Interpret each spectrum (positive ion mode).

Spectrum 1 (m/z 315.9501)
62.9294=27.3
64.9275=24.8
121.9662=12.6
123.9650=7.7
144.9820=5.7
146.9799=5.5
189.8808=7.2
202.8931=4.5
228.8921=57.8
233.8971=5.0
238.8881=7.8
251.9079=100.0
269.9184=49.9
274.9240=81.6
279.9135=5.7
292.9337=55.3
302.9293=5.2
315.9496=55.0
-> Reads as inorganic or metal-containing ion. (p = 0.80). Observed at 314 s.

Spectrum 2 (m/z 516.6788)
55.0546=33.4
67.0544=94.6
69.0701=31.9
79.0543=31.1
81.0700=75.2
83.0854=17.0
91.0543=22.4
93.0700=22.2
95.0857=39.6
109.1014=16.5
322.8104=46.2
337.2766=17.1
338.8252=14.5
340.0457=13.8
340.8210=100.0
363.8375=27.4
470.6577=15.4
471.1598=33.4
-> Low-mass fragments fit 109.1014 C8H13+, 95.0857 C7H11+, 93.0700 C7H9+, 91.0543 C7H7+, 83.0854 C6H11+, 81.0700 C6H9+, 79.0543 C6H7+, 69.0701 C5H9+, 67.0544 C5H7+, 55.0546 C4H7+. Commonly read as 91.0543 (benzyl or tropylium), though other structures fit. Observed at 341 s.

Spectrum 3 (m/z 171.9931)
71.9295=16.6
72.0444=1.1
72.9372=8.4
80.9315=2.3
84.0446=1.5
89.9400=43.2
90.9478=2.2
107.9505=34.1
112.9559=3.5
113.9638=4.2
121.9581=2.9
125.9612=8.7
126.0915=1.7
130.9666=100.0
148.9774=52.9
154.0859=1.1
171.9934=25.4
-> Reads as inorganic or metal-containing ion. (p = 0.80). Observed at 359 s.

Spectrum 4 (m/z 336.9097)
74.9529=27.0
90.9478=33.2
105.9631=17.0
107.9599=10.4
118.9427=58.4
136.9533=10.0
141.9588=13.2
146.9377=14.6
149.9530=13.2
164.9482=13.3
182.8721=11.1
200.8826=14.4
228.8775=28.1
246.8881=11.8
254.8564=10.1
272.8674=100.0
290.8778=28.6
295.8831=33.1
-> Reads as inorganic or metal-containing ion. (p = 0.80). Observed at 346 s.

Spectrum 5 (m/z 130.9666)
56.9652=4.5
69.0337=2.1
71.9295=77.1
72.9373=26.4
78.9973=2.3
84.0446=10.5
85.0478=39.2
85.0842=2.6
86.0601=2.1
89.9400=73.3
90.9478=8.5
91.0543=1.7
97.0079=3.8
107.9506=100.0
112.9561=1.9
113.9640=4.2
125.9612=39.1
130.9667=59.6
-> Reads as inorganic or metal-containing ion. (p = 0.80). Observed at 415 s.

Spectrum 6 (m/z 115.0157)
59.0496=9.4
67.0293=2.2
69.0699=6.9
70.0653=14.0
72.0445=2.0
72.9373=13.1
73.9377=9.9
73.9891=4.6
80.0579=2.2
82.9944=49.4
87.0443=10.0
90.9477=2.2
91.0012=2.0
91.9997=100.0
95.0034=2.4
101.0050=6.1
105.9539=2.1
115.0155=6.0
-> No annotation. Observed at 355 s.

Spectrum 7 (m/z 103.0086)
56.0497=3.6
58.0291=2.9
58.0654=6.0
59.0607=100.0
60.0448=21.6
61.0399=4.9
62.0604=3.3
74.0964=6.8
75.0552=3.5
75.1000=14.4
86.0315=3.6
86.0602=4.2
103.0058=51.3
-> No confident match or formula. Observed at 329 s.

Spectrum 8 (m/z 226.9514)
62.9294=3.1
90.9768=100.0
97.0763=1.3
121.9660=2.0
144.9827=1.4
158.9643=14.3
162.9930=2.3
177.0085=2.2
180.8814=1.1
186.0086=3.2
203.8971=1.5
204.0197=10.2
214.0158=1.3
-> Reads as salt cluster ion (C3HO4F3Na3+). (p = 0.97). Observed at 333 s.

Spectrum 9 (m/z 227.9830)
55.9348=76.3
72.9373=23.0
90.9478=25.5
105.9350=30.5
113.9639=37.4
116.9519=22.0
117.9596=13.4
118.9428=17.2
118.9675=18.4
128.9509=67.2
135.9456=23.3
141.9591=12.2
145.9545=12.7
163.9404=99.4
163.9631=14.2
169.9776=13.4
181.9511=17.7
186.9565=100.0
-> Reads as inorganic or metal-containing ion. (p = 0.80). Observed at 355 s.

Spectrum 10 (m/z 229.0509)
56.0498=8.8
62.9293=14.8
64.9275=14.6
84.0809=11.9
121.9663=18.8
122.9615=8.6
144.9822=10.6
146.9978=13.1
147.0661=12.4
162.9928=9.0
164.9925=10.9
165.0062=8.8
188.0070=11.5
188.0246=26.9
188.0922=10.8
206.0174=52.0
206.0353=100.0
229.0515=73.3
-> Low-mass fragments fit 56.0498 C3H6N+. Observed at 314 s.

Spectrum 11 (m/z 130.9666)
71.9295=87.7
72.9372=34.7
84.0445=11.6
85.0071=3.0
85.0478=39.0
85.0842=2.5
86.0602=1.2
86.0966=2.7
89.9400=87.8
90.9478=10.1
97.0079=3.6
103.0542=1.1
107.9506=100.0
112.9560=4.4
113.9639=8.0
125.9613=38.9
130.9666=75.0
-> Reads as inorganic or metal-containing ion. (p = 0.80). Observed at 379 s.

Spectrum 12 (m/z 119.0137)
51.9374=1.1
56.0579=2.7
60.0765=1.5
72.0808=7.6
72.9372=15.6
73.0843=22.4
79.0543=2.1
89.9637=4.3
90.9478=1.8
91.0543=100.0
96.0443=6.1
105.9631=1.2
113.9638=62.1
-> No confident match or formula. Observed at 350 s.

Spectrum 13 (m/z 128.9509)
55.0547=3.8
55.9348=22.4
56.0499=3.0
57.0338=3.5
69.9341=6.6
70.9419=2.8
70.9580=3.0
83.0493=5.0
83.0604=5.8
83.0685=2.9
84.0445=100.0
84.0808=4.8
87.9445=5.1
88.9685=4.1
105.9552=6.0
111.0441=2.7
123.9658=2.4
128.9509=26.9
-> Tentative composition C2H3Cl2O2+. Much of the strong signal is not assigned to this ion. Observed at 379 s.

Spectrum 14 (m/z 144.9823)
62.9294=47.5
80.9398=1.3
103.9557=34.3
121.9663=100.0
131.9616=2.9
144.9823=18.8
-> Reads as inorganic or metal-containing ion. (p = 0.80). Observed at 353 s.

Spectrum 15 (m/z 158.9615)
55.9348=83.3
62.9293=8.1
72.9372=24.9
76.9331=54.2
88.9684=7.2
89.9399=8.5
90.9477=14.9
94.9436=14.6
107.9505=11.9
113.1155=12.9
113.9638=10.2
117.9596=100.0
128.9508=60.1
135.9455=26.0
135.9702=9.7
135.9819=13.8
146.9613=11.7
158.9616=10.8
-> Reads as inorganic or metal-containing ion. (p = 0.80). Observed at 349 s.

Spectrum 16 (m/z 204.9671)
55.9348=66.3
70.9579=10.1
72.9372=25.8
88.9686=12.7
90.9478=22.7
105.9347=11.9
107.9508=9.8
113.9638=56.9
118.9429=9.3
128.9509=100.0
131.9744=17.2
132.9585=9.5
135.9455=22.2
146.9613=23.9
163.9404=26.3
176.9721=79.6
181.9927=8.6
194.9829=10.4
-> Reads as inorganic or metal-containing ion. (p = 0.80). Observed at 384 s.

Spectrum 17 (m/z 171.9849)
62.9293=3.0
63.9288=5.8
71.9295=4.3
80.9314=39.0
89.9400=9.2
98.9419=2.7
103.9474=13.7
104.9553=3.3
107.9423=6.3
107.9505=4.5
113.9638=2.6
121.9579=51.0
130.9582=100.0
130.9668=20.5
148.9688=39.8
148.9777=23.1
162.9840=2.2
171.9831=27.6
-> Reads as inorganic or metal-containing ion. (p = 0.80). Observed at 346 s.

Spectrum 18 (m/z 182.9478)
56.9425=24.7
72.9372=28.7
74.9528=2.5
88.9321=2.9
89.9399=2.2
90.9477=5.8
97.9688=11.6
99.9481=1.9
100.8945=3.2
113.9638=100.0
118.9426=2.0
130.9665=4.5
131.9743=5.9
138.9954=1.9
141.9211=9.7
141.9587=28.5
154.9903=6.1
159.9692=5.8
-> Reads as inorganic or metal-containing ion. (p = 0.80). Observed at 347 s.

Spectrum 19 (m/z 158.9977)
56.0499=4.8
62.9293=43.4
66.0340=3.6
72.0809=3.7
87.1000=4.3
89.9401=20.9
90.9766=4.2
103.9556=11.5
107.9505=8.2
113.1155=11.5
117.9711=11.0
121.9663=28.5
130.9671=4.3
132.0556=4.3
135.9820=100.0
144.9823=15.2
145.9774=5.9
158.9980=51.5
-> Reads as inorganic or metal-containing ion. (p = 0.80). Observed at 323 s.

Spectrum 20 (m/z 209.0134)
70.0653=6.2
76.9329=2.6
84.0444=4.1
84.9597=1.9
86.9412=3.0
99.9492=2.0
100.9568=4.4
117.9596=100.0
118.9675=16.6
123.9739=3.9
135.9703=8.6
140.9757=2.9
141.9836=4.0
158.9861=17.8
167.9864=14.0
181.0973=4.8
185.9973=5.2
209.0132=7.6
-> Reads as inorganic or metal-containing ion. (p = 0.80). Observed at 342 s.

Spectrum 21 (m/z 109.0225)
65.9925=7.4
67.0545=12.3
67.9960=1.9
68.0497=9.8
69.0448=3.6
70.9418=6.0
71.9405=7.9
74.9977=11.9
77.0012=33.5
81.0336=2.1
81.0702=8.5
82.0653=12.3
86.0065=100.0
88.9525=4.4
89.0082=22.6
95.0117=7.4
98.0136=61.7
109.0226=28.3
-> Unknown. Observed at 337 s.

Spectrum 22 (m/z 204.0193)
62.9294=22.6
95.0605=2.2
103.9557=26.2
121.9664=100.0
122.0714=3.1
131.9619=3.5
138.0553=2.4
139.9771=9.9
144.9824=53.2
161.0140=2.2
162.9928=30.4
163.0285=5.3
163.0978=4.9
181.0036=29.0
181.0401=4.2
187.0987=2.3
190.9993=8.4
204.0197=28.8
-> Reads as metal adduct ion. (p = 0.71). Observed at 331 s.

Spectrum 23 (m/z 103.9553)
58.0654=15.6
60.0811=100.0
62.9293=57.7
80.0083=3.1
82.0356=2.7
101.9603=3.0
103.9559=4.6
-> Unassigned. Observed at 311 s.

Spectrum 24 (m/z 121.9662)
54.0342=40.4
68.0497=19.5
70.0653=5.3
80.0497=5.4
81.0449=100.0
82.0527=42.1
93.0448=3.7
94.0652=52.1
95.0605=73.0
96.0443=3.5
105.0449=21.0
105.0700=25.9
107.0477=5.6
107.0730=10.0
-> No annotation. Observed at 320 s.

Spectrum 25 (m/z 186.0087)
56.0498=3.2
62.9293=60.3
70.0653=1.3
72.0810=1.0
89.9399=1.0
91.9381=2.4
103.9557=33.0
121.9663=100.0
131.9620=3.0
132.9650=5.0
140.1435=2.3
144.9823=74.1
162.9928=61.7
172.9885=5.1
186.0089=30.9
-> Reads as inorganic or metal-containing ion. (p = 0.80). Observed at 324 s.

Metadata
Instrument: Q Exactive
Preparation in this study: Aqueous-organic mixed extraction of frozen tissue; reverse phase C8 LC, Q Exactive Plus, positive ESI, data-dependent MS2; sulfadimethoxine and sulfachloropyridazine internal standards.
Sample metadata: run type: pooled QC; method: reverse phase C8, positive ESI, Q Exactive Plus, ddMS2
Study: Mice GIMap Large-Intestine Positive
Repository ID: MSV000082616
